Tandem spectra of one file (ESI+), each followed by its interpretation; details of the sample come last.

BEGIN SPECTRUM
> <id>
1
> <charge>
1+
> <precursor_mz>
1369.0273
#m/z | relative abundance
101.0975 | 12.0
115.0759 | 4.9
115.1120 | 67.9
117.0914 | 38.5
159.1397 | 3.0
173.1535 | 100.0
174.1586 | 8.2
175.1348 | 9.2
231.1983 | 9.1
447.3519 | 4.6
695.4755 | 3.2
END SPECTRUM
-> By mass alone: 117.0914 C6H13O2+, 115.1120 C7H15O+. Retention 436 s.

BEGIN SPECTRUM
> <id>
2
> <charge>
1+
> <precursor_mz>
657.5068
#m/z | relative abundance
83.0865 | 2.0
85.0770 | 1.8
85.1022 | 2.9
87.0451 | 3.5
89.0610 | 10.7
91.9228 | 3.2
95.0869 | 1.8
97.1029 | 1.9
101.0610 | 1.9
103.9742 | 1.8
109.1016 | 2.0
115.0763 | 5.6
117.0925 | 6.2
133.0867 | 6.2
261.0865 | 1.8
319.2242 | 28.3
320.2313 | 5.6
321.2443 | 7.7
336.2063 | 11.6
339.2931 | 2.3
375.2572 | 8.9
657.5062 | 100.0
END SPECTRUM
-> Ion formula probably C39H70NaO6+. Retention 434 s.
Assigned peaks: 657.5062 C39H70NaO6+ (precursor) | 321.2443 C20H33O3+ | 319.2242 C18H32NaO3+ | 115.0763 C6H11O2+ | 109.1016 C8H13+ | 87.0451 C4H7O2+ | 85.1022 C6H13+ | 83.0865 C6H11+

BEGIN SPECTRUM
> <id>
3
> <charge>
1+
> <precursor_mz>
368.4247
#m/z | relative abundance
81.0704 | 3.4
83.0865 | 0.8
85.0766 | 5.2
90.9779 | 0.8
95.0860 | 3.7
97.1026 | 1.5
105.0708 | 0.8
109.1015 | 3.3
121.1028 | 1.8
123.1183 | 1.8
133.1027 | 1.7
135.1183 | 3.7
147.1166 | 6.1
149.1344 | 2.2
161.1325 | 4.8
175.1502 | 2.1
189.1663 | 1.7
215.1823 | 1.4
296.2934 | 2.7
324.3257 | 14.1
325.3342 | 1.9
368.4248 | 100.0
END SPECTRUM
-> By mass alone: 161.1325 C12H17+, 147.1166 C11H15+, 109.1015 C8H13+, 105.0708 C8H9+, 95.0860 C7H11+, 85.0766 C4H9N2+, 81.0704 C6H9+. Retention 451 s.

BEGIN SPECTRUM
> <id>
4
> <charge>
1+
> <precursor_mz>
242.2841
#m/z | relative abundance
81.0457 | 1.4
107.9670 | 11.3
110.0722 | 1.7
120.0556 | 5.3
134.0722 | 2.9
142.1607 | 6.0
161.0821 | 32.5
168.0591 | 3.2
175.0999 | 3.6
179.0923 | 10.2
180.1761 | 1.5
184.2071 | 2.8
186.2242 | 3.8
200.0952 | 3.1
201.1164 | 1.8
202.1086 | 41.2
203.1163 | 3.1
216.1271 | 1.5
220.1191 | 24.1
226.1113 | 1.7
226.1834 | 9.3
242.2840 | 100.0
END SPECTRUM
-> Ion formula probably C16H36N+. Some main peaks are unassigned, so the spectrum may be mixed. Retention 428 s.

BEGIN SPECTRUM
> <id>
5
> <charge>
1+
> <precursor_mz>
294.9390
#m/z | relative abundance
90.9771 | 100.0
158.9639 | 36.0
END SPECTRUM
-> Likely inorganic or metal-containing ion. Retention 446 s.

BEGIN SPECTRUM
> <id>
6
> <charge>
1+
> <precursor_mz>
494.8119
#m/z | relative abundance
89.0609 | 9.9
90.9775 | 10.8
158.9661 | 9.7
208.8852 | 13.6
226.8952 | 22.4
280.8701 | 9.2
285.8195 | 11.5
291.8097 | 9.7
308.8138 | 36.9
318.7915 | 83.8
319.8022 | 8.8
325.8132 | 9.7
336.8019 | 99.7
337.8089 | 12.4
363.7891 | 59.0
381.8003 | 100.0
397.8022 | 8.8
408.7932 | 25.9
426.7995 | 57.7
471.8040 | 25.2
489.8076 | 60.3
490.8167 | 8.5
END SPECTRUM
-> Likely inorganic or metal-containing ion. Retention 454 s.

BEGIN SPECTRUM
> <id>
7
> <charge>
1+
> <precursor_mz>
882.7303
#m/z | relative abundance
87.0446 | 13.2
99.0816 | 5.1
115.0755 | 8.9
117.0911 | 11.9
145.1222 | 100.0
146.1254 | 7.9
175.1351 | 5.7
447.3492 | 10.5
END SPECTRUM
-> By mass alone: 117.0911 C6H13O2+, 115.0755 C6H11O2+, 87.0446 C4H7O2+. Retention 440 s.

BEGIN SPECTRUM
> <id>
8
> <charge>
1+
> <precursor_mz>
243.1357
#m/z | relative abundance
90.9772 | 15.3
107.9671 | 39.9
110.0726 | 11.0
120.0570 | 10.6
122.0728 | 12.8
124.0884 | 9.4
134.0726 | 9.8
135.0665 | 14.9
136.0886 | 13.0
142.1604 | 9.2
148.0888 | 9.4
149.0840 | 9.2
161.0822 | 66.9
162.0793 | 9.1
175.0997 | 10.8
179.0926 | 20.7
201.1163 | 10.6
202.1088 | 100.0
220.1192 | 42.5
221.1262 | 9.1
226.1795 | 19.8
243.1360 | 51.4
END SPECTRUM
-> Ion formula C12H15N6+; adduct and structure open. This ion alone may not settle the call. Retention 453 s.

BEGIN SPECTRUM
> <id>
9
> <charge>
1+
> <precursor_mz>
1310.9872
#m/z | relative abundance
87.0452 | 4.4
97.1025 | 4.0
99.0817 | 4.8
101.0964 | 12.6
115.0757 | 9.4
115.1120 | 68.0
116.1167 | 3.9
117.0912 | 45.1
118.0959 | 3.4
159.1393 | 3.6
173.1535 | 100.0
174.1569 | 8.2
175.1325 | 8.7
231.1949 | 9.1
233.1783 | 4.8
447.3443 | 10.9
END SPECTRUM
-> By mass alone: 117.0912 C6H13O2+, 115.1120 C7H15O+, 115.0757 C6H11O2+, 101.0964 C6H13O+. Retention 419 s.

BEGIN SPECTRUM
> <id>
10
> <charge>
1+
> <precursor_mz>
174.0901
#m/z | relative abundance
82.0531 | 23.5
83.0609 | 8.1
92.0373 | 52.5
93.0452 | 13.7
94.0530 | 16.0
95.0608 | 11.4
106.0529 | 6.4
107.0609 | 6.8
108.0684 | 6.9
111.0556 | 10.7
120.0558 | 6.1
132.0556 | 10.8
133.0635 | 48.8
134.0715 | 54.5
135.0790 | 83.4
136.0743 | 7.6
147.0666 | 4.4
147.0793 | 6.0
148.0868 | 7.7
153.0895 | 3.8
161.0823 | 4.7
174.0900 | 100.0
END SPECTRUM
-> By mass alone: 161.0823 C8H9N4+, 147.0666 C7H7N4+, 134.0715 C7H8N3+, 132.0556 C7H6N3+, 120.0558 C6H6N3+, 107.0609 C6H7N2+. Retention 449 s.

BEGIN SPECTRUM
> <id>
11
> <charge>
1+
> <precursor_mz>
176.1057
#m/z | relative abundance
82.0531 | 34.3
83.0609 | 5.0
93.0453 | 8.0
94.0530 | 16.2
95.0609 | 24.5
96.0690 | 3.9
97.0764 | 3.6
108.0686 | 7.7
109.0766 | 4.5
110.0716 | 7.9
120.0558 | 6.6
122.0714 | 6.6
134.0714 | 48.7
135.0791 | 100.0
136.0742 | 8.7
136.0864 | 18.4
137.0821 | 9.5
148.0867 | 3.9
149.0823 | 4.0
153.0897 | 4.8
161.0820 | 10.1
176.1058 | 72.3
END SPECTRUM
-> By mass alone: 136.0864 C7H10N3+, 134.0714 C7H8N3+, 122.0714 C6H8N3+, 120.0558 C6H6N3+. Retention 443 s.

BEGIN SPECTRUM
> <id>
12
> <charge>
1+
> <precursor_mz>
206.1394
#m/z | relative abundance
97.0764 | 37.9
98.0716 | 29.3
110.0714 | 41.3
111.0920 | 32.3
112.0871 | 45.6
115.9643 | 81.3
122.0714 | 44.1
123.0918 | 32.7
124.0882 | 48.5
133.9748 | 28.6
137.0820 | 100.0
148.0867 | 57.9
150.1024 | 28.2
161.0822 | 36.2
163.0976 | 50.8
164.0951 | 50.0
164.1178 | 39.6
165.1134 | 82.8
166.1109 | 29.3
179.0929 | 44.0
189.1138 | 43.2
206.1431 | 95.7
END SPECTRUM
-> Precursor loses NH3 to 189.1138, C2H7N to 161.0822. By mass alone: 164.1178 C9H14N3+, 150.1024 C8H12N3+, 148.0867 C8H10N3+, 122.0714 C6H8N3+, 112.0871 C5H10N3+, 111.0920 C6H11N2+, 110.0714 C5H8N3+, 97.0764 C5H9N2+. Often a marker: 110.0714 (histidine immonium); isomers are possible. Retention 435 s.

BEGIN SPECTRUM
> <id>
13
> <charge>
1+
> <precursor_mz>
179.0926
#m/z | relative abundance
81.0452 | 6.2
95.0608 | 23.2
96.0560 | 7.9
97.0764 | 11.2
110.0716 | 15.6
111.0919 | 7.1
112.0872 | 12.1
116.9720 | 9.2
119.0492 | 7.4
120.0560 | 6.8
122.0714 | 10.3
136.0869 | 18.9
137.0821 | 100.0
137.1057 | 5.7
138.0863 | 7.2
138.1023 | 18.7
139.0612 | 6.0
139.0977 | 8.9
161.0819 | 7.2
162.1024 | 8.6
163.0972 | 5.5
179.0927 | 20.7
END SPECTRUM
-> Likely formula C8H10N4O ([M+H]+, ion C8H11N4O+). Retention 436 s.
Assigned peaks: 179.0927 C8H11N4O+ (precursor) | 161.0819 C8H9N4+ (loss of H2O) | 139.0612 C5H7N4O+ (loss of C3H4) | 137.0821 C6H9N4+ (loss of C2H2O) | 136.0869 C7H10N3+ (loss of HNCO) | 122.0714 C6H8N3+ (loss of C2H3NO) | 120.0560 C6H6N3+ (loss of C2H5NO) | 112.0872 C5H10N3+ (loss of C3HNO) | 111.0919 C6H11N2+ (loss of C2N2O) | 110.0716 C5H8N3+ (loss of C3H3NO) | 97.0764 C5H9N2+ (loss of C3H2N2O) | 96.0560 C4H6N3+ (loss of C4H5NO) | 95.0608 C5H7N2+ (loss of C3H4N2O) | 81.0452 C4H5N2+ (loss of C4H6N2O)

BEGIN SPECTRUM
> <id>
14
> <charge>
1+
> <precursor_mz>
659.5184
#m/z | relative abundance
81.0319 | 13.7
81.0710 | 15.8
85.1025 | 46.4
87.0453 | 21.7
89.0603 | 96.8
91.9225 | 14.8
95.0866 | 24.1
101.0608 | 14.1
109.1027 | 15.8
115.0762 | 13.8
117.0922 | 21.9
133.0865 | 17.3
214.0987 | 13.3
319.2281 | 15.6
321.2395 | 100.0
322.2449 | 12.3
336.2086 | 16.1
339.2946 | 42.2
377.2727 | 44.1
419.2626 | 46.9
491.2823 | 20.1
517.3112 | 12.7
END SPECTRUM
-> Ion formula probably C39H72NaO6+. Retention 430 s.

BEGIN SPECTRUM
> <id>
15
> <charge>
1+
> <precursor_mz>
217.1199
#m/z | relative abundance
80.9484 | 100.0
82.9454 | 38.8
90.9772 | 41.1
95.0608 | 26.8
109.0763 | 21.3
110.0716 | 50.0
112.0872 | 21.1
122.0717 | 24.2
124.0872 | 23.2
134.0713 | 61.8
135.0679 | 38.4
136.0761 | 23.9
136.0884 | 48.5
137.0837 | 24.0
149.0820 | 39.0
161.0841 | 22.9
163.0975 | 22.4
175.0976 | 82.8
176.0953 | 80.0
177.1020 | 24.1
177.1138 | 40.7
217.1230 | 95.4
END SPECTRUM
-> By mass alone: 134.0713 C7H8N3+, 112.0872 C5H10N3+, 109.0763 C6H9N2+, 95.0608 C5H7N2+. Retention 452 s.

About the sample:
Source given for the study: environmental samples
Mass spectrometer: Q-Exactive
Preparation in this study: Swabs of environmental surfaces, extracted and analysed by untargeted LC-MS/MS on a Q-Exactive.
Setting: human habitat
Material: environmental swab
Title: MS Human Habitat Group 2
Tags: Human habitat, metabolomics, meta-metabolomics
